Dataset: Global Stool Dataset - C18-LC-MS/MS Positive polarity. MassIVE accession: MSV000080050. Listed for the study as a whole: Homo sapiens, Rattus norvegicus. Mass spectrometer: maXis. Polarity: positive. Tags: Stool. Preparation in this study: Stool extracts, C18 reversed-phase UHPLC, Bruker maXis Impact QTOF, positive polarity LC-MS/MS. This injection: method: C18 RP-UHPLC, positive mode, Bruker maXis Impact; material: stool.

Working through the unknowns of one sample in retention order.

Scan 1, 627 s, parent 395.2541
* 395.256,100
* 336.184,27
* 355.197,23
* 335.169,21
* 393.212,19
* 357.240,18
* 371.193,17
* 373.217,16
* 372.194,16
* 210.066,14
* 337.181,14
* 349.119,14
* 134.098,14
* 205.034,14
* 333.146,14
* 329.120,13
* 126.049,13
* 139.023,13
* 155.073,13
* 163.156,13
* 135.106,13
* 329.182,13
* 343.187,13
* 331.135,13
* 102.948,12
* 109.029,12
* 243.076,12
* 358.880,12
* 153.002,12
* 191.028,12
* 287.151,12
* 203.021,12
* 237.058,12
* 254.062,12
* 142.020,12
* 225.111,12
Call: Composition C24H36NaO3+; not identified further. This ion alone may not settle the call. Some main peaks are unassigned, so the spectrum may be mixed.

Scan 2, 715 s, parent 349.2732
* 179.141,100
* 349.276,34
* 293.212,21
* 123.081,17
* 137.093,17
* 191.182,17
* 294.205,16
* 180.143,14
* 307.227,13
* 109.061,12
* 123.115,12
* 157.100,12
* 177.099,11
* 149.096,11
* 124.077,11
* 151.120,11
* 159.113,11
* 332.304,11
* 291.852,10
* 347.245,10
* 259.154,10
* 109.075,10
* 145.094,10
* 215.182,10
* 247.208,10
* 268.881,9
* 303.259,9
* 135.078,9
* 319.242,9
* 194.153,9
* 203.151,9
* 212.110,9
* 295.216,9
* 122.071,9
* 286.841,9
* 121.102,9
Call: Tentative composition C22H37O3+. Estimated probability 0.90.
Peak formulas, by exact mass: 121.102 C9H13+; 123.081 C8H11O+; 149.096 C10H13O+; 157.100 C12H13+; 179.141 C12H19O+; 293.212 C18H29O3+ loss of C4H8; 307.227 C19H31O3+ loss of C3H6; 349.276 C22H37O3+ precursor
Chance of each structure for C22H36O3 [M+H]+: CCCC=Cc1oc(CCCCCCCCCCC(=O)O)c(C)c1C, p=0.14; 12,15-Epoxy-13,14-dimethyleicosa-10,12,14-trienoic acid, CCCCCc1oc(C=CCCCCCCCCC(=O)O)c(C)c1C, p=0.09; other, p=0.77

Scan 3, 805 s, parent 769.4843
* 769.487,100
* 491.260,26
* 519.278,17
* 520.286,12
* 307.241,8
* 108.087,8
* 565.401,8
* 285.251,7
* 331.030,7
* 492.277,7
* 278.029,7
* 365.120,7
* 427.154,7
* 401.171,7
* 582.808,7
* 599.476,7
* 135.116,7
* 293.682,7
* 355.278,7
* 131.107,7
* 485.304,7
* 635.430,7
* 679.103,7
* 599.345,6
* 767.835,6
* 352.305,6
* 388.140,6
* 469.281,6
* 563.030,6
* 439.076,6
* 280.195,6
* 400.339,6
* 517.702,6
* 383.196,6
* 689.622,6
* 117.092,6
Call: By mass alone: 131.107 C7H15O2+, 117.092 C6H13O2+.

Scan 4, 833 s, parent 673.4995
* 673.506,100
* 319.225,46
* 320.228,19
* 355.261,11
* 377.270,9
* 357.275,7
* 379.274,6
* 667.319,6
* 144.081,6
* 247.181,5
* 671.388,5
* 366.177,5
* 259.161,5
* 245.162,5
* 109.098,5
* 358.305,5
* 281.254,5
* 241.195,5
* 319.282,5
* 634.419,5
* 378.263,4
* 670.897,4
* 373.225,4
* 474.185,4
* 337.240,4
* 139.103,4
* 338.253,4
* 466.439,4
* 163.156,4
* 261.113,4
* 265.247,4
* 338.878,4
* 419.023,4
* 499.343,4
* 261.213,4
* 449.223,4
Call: By mass alone: 163.156 C6H19N4O+, 144.081 C10H10N+.
